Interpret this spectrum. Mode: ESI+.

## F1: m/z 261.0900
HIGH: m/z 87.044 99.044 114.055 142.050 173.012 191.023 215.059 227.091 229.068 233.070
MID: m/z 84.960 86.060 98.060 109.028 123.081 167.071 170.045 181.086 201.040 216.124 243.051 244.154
Fragments with one fitting formula: 142.050 C6H8NO3+, 114.055 C5H8NO2+, 99.044 C5H7O2+, 98.060 C5H8NO+, 87.044 C4H7O2+, 86.060 C4H8NO+. Elutes at 0.5 min.

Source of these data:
Organism or sample type: Homo sapiens
Mass spectrometer: Q Exactive
Extract: ethanol-water (9:1)
Time: day 2
Material: arm skin swab
Method: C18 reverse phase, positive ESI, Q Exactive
Tags: SEED, untargeted metabolomics, fecal
